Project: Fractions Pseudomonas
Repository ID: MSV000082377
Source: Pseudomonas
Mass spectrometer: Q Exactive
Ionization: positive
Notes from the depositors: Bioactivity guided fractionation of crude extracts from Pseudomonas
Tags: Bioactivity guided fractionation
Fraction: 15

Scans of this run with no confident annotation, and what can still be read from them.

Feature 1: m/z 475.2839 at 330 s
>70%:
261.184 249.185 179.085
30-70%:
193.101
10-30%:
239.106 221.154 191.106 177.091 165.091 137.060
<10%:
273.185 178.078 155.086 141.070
Ion formula probably C31H39O4+. This ion alone may not settle the call. (p = 0.67).
Peaks: m/z 137.060 C8H9O2+; m/z 141.070 C11H9+; m/z 155.086 C12H11+; m/z 165.091 C10H13O2+; m/z 177.091 C11H13O2+; m/z 179.085 C14H11+; m/z 191.106 C12H15O2+; m/z 193.101 C15H13+; m/z 221.154 C14H21O2+; m/z 239.106 C16H15O2+; m/z 249.185 C16H25O2+; m/z 261.184 C17H25O2+; m/z 273.185 C18H25O2+

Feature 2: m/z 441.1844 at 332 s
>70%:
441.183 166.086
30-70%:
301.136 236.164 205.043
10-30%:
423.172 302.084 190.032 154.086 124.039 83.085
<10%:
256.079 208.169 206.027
C24H29N2O4S+; most likely C24H28N2O4S as [M+H]+. No structure assigned. (p = 0.85).
Peaks: m/z 83.085 C6H11+; m/z 124.039 C6H6NO2+; m/z 154.086 C8H12NO2+; m/z 166.086 C9H12NO2+; m/z 190.032 C10H8NOS+; m/z 205.043 C10H9N2OS+; m/z 206.027 C10H8NO2S+; m/z 208.169 C13H22NO+; m/z 236.164 C14H22NO2+; m/z 256.079 C15H14NOS+; m/z 301.136 C17H21N2OS+; m/z 302.084 C16H16NO3S+; m/z 423.172 C24H27N2O3S+ loss of H2O; m/z 441.183 C24H29N2O4S+ precursor

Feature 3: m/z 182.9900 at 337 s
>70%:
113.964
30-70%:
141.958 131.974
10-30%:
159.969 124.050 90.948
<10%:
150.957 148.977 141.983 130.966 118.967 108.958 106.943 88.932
Likely inorganic or metal-containing ion. (p = 0.80)

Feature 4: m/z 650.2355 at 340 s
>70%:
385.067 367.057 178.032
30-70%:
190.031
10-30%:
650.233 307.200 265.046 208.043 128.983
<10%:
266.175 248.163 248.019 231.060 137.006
Formula candidates: C36H37NNaO9+ (83% of fragment height). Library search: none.

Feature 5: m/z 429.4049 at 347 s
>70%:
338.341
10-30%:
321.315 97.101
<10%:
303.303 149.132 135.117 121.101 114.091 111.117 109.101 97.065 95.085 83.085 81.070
Ion formula probably C25H53N2O3+. (p = 0.78).
Peaks: m/z 81.070 C6H9+; m/z 83.085 C6H11+; m/z 95.085 C7H11+; m/z 97.101 C7H13+; m/z 109.101 C8H13+; m/z 111.117 C8H15+; m/z 114.091 C6H12NO+; m/z 121.101 C9H13+; m/z 135.117 C10H15+; m/z 149.132 C11H17+; m/z 303.303 C22H39+; m/z 321.315 C22H41O+; m/z 338.341 C22H44NO+ loss of C3H9NO2

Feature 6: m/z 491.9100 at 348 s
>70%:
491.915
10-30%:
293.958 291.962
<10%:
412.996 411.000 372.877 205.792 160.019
Likely inorganic or metal-containing ion. (p = 0.80)

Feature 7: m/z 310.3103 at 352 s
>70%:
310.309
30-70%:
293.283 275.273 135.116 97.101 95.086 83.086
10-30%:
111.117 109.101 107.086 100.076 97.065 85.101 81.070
C20H40NO+; most likely C20H39NO as [M+H]+. No structure assigned. (p = 0.81).
Peaks: m/z 81.070 C6H9+; m/z 83.086 C6H11+; m/z 85.101 C6H13+; m/z 95.086 C7H11+; m/z 97.065 C6H9O+; m/z 97.101 C7H13+; m/z 100.076 C5H10NO+; m/z 107.086 C8H11+; m/z 109.101 C8H13+; m/z 111.117 C8H15+; m/z 135.116 C10H15+; m/z 275.273 C20H35+ loss of H2O + NH3; m/z 293.283 C20H37O+ loss of NH3; m/z 310.309 C20H40NO+ precursor

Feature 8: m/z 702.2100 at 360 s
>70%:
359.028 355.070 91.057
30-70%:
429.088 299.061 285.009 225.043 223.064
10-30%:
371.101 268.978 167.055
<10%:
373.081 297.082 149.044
Likely siloxane background ion. (p = 0.95)

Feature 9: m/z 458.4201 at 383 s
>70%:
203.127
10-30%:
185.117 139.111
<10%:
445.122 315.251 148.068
C27H56NO4+; most likely C27H52O4 as [M+NH4]+. No structure assigned. Class: Fatty Acyls. (p = 0.80).
Peaks: m/z 139.111 C9H15O+; m/z 185.117 C10H17O3+; m/z 203.127 C10H19O4+; m/z 315.251 C18H35O4+

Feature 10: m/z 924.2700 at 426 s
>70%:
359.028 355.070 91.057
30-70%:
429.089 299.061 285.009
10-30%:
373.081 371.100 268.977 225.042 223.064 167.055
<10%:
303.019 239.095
Likely siloxane background ion. (p = 0.95)

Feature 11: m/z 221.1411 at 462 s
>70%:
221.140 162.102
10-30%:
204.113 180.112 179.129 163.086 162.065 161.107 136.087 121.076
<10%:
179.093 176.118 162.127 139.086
Low-mass fragments fit 162.127 C11H16N+, 162.102 C9H12N3+, 161.107 C10H13N2+, 136.087 C7H10N3+, 121.076 C7H9N2+. No formula scored well. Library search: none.

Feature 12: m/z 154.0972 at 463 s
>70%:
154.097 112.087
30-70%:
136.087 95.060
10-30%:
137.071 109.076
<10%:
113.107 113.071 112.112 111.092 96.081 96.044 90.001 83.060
Tentatively N-Acetylhistamine, CC(=O)NCCc1c[nH]cn1 (C7H11N3O, [M+H]+). (p = 0.58).
Ranked candidates for C7H11N3O [M+H]+: N-Acetylhistamine, CC(=O)NCCc1c[nH]cn1: 0.58; other: 0.42
Peaks: m/z 83.060 C4H7N2+ loss of C3H5NO; m/z 95.060 C5H7N2+ loss of C2H5NO; m/z 96.044 C5H6NO+ loss of C2H6N2; m/z 96.081 C6H10N+ loss of CH2N2O; m/z 109.076 C6H9N2+ loss of CH3NO; m/z 112.087 C5H10N3+ loss of C2H2O; m/z 113.071 C5H9N2O+ loss of C2H3N; m/z 136.087 C7H10N3+ loss of H2O; m/z 137.071 C7H9N2O+ loss of NH3; m/z 154.097 C7H12N3O+ precursor
